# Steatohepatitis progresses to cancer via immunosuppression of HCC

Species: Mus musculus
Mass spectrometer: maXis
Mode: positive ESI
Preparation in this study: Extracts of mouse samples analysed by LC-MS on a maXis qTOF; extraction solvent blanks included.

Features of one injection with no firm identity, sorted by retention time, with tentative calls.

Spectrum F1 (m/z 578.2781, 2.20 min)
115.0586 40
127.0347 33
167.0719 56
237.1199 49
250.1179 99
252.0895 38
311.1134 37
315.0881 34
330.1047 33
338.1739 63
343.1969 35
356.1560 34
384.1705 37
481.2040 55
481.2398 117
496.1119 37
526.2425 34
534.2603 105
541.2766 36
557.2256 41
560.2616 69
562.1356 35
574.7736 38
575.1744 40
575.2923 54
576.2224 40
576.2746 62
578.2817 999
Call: Ion C25H41N5NaO9+, likely [M+Na]+ of C25H41N5O9; structure open. Another ion of the same compound would help confirm this. Estimated probability 0.77.
Fragment ions: 252.0895 = C13H10N5O+ | 167.0719 = C10H10NNa+•

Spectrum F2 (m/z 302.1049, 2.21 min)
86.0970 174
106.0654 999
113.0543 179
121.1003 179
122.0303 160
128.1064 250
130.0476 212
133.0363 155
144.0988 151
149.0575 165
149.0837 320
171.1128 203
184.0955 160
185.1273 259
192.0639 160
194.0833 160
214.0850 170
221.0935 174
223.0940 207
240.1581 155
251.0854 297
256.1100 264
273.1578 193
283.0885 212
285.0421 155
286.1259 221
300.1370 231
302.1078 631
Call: By mass alone: 106.0654 C7H8N+, 86.0970 C5H12N+. Possible markers: 86.0970 (leucine or isoleucine immonium). No confident formula. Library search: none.

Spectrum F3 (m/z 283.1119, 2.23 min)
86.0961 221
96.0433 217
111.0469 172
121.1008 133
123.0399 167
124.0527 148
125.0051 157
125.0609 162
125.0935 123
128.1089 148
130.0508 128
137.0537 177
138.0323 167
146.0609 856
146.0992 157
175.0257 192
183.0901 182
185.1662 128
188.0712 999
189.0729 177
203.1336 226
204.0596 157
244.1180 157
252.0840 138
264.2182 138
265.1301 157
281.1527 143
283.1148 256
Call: Mass differences fit C6H10O4 to 137.0537. By mass alone: 130.0508 C5H8NO3+, 125.0609 C7H9O2+, 121.1008 C9H13+, 86.0961 C5H12N+. Possible markers: 86.0961 (leucine or isoleucine immonium). Formula candidates: C13H19N2O3S+ (score 0.13, explains 60%). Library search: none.

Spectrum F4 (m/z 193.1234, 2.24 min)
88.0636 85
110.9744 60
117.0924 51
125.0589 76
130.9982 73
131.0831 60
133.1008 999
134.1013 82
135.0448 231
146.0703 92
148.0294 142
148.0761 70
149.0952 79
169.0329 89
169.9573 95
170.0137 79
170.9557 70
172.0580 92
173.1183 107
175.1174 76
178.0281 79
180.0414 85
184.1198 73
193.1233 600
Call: Ion formula probably C12H17O2+. Estimated probability 0.64.
Fragment ions: 193.1233 = C12H17O2+ (precursor) | 149.0952 = C10H13O+ (C2H4O lost) | 135.0448 = C8H7O2+ (C4H10 lost) | 133.1008 = C10H13+ (C2H4O2 lost) | 125.0589 = C7H9O2+ (C5H8 lost) | 117.0924 = C6H13O2+ (C6H4 lost)
Structure candidates for C12H16O2 [M+H]+, most likely first: CC(=O)OC1CC2CC1C1CC=CC21, p=18% | 8-tricyclo[5.2.1.02,6]dec-4-enyl acetate, CC(=O)OC1CC2CC1C1C=CCC21, p=7% | other, p=75%

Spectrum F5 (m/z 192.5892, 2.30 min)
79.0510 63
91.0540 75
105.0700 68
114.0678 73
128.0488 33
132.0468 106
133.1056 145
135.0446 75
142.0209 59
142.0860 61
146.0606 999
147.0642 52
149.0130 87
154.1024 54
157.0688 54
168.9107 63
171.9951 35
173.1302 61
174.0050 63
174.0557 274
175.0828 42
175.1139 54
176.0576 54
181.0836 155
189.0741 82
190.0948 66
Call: No confident formula. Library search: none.

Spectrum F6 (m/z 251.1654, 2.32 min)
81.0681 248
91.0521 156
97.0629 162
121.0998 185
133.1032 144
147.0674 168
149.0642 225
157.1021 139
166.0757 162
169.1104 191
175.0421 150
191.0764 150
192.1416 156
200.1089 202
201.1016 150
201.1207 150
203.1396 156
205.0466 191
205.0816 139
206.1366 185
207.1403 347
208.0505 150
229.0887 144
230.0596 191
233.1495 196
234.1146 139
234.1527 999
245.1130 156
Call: Ion formula probably C15H23O3+. A better scan would help confirm this. Some main peaks are unassigned, so the spectrum may be mixed.

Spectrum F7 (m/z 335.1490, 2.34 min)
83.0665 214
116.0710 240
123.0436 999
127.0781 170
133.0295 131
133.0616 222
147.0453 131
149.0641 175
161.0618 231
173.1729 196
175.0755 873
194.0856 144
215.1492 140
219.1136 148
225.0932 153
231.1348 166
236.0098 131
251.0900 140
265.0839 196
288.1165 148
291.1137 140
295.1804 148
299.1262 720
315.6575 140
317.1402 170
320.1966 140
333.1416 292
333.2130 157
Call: Ion C18H23O6+, likely [M+H]+ of C18H22O6; structure open.

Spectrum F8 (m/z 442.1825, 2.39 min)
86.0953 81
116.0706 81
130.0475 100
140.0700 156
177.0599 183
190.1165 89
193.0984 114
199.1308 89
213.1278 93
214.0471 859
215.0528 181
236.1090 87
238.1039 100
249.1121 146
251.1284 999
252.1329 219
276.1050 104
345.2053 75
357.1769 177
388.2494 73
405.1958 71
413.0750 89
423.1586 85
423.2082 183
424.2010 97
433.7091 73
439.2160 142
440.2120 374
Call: By mass alone: 116.0706 C5H10NO2+. No confident formula. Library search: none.

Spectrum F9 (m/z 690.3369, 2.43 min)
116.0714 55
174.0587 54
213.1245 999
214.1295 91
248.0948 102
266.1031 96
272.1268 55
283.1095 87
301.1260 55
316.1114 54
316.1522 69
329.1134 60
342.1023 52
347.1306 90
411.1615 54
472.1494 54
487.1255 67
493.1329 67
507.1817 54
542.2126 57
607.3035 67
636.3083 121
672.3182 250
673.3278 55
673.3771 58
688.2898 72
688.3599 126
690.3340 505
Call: Mass differences fit 3 H2O to 636.3083. By mass alone: 116.0714 C5H10NO2+. No confident formula. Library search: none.

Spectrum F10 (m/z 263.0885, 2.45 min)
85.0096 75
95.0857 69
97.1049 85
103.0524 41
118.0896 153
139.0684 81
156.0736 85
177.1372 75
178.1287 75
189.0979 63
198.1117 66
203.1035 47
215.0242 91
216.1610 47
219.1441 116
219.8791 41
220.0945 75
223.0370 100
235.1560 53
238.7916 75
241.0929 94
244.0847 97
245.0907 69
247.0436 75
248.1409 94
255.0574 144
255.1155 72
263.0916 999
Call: Ion formula C12H16NaO5+; adduct and structure open. Another ion of the same compound would help confirm this.

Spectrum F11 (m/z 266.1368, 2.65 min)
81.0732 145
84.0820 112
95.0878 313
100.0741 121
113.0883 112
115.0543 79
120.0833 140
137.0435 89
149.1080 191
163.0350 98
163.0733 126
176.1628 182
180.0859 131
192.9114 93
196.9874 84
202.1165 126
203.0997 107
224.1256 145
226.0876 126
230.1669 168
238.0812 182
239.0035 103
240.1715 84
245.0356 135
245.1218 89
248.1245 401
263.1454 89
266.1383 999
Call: Ion formula C14H20NO4+; adduct and structure open. A better scan would help confirm this. Some main peaks are unassigned, so the spectrum may be mixed.

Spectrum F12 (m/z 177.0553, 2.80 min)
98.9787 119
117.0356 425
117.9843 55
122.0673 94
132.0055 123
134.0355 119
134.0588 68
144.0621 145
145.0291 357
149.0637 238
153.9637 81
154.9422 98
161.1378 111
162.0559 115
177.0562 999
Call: Ion C10H9O3+, likely [M+H]+ of C10H8O3; structure open.

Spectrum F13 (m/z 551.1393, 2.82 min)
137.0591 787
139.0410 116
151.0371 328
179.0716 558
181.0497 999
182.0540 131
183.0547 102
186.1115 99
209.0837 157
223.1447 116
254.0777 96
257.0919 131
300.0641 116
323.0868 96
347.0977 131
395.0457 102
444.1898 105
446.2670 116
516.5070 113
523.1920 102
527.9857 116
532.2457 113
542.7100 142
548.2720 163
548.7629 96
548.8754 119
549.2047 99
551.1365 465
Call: Ion formula probably C25H27O14+. Estimated probability 0.60.
Fragment ions: 551.1365 = C25H27O14+ (precursor) | 395.0457 = C13H15O14+ | 347.0977 = C14H19O10+ | 300.0641 = C16H12O6+• | 181.0497 = C9H9O4+ | 179.0716 = C10H11O3+ | 137.0591 = C8H9O2+

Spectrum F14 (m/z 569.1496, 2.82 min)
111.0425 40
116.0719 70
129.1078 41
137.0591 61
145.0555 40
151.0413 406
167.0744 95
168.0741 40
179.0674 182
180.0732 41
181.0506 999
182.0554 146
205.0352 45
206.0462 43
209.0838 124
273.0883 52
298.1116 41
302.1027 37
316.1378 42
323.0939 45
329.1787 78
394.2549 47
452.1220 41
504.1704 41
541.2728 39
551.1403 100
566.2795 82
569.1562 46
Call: Ion formula probably C25H29O15+. A better scan would help confirm this. Estimated probability 0.78.
Fragment ions: 569.1562 = C25H29O15+ (precursor) | 551.1403 = C25H27O14+ (H2O lost) | 323.0939 = C19H15O5+ | 205.0352 = C7H9O7+ | 181.0506 = C9H9O4+ | 137.0591 = C8H9O2+

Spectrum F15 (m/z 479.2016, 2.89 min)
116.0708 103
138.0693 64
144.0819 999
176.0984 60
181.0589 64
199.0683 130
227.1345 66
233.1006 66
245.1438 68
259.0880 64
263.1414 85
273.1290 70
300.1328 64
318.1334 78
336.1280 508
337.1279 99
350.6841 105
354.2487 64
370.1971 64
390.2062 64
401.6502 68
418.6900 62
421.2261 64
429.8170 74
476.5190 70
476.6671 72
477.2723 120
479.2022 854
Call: By mass alone: 144.0819 C10H10N+, 116.0708 C5H10NO2+. No confident formula. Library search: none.

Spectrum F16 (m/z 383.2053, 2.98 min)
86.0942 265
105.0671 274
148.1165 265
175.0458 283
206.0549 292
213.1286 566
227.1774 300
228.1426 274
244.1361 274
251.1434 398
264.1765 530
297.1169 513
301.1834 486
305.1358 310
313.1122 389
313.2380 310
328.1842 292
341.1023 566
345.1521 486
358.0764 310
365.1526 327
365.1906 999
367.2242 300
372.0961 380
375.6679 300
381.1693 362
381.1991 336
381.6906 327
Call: No confident formula. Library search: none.

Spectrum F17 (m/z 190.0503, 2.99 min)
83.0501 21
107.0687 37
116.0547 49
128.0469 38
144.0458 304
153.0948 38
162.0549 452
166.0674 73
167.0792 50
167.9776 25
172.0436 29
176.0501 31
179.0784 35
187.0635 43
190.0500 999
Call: Ion formula C10H8NO3+; adduct and structure open. A better scan would help confirm this.

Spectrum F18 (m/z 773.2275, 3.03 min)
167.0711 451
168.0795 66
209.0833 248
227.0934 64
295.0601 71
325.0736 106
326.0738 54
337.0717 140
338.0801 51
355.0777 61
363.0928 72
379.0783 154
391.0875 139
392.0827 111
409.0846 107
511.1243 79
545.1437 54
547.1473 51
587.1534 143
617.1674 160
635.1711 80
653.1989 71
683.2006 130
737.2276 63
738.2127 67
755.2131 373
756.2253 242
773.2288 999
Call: Ion formula probably C37H41O18+. Estimated probability 0.75.
Fragment ions: 773.2288 = C37H41O18+ (precursor) | 756.2253 = C37H40O17+• | 738.2127 = C37H38O16+• | 683.2006 = C34H35O15+ (C3H6O3 lost) | 547.1473 = C26H27O13+ | 545.1437 = C30H25O10+ | 511.1243 = C26H23O11+ | 391.0875 = C15H19O12+ | 363.0928 = C14H19O11+ | 338.0801 = C19H14O6+• | 337.0717 = C19H13O6+ | 295.0601 = C17H11O5+ | 227.0934 = C11H15O5+ | 168.0795 = C9H12O3+• | 167.0711 = C9H11O3+

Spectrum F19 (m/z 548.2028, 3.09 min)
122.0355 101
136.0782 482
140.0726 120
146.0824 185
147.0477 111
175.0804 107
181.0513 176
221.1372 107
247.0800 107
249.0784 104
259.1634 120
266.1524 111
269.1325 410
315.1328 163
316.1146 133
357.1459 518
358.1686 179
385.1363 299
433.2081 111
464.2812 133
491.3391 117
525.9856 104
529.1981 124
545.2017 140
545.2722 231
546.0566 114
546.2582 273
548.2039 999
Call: Ion formula probably C29H30N3O8+.
